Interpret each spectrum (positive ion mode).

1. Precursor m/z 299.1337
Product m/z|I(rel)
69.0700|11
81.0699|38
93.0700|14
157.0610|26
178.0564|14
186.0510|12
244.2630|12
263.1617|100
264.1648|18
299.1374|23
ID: By mass alone: 93.0700 C7H9+, 81.0699 C6H9+, 69.0700 C5H9+. Observed at 480 s.

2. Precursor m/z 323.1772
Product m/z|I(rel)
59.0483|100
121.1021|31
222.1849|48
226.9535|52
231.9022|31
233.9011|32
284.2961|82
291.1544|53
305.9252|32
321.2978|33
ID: Precursor loses CH4O to 291.1544. By mass alone: 59.0483 C3H7O+. Observed at 413 s.

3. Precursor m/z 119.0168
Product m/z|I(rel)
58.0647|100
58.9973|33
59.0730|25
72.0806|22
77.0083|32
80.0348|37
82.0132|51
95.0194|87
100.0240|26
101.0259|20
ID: Precursor loses C2H2O to 77.0083, C2H4O2 to 58.9973. Observed at 64 s.

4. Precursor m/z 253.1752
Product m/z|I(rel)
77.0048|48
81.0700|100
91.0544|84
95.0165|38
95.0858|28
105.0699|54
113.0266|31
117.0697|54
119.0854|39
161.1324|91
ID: Best ion formula, uncertain: C15H25O3+. Observed at 429 s.
Annotated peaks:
81.0700 = C6H9+
91.0544 = C7H7+
95.0858 = C7H11+
105.0699 = C8H9+
117.0697 = C9H9+
119.0854 = C9H11+
161.1324 = C12H17+ (C3H8O3 lost)

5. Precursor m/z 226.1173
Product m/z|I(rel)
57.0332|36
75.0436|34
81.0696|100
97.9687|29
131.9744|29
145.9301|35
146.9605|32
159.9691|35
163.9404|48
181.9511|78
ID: By mass alone: 81.0696 C6H9+, 75.0436 C3H7O2+, 57.0332 C3H5O+. Observed at 370 s.

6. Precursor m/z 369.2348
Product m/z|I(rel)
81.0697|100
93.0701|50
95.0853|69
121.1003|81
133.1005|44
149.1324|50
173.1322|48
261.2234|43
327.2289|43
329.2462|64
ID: Best ion formula, uncertain: C22H34NaO3+. This spectrum alone may not be enough to confirm it. Observed at 581 s.
Annotated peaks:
81.0697 = C6H9+
93.0701 = C7H9+
95.0853 = C7H11+
121.1003 = C9H13+
133.1005 = C10H13+
149.1324 = C11H17+
173.1322 = C13H17+
327.2289 = C20H32NaO2+ (C2H2O lost)

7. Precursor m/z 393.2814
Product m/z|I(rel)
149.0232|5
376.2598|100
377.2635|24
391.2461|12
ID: Best ion formula, uncertain: C21H37N4O3+. Observed at 502 s.
Possible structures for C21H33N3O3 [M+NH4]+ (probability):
CC(C)(C)C(=O)Nc1cc(NC(=O)C(C)(C)C)cc(NC(=O)C(C)(C)C)c1: 0.25
other: 0.75
Annotated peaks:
149.0232 = C8H5O3+
376.2598 = C21H34N3O3+ (NH3 lost)

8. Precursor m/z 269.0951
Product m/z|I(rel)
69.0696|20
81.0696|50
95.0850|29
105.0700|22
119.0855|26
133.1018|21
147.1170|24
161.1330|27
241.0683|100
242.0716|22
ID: By mass alone: 161.1330 C12H17+, 147.1170 C11H15+, 133.1018 C10H13+, 119.0855 C9H11+, 105.0700 C8H9+, 95.0850 C7H11+, 81.0696 C6H9+, 69.0696 C5H9+. Observed at 612 s.

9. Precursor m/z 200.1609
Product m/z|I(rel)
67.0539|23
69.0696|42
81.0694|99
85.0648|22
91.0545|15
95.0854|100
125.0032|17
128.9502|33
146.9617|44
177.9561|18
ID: No annotation. Observed at 410 s.

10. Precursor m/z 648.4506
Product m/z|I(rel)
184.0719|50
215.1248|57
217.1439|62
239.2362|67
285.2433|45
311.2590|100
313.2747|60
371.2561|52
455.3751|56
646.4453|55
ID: Not annotated. Observed at 591 s.

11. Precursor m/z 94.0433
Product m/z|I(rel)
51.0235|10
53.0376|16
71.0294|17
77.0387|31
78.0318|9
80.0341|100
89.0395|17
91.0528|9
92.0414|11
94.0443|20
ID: By mass alone: 77.0387 C6H5+, 51.0235 C4H3+. Observed at 385 s.

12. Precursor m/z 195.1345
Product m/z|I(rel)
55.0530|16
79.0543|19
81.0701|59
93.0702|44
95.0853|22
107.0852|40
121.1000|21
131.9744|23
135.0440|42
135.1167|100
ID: No confident match or formula. Observed at 408 s.

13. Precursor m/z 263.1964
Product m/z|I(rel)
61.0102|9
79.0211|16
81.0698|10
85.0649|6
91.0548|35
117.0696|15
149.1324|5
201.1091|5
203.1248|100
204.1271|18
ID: By mass alone: 85.0649 C5H9O+, 81.0698 C6H9+. Observed at 481 s.

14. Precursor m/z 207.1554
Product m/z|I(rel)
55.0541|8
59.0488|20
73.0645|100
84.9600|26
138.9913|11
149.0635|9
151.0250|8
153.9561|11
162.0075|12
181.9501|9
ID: No annotation. Observed at 349 s.

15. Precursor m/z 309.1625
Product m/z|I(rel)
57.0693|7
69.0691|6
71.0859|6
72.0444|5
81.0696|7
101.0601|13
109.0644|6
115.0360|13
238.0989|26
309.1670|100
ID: By mass alone: 101.0601 C5H9O2+, 81.0696 C6H9+, 72.0444 C3H6NO+, 71.0859 C5H11+, 69.0691 C5H9+, 57.0693 C4H9+. Observed at 406 s.

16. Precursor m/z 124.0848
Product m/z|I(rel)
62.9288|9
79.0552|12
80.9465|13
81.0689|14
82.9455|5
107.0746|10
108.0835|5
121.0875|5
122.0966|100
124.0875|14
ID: By mass alone: 81.0689 C6H9+. Observed at 946 s.

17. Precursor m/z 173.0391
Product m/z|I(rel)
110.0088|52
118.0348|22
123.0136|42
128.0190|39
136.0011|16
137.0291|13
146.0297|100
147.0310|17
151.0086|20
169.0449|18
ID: Precursor loses HCN to 146.0297, CH3NO to 128.0190. Observed at 72 s.

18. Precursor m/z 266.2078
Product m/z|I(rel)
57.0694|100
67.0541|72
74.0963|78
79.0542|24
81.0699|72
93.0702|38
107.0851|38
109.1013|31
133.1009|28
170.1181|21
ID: By mass alone: 74.0963 C4H12N+, 57.0694 C4H9+. Observed at 530 s.

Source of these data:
Sample origin: Taonia atomaria
Instrument: LCMS q-Tof
Preparation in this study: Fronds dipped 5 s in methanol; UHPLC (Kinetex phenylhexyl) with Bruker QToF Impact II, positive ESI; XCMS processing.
Extract: methanol, 5 s dip
Material: algal surface extract
Project: Taonia atomaria surface metabolome 2017 monitoring
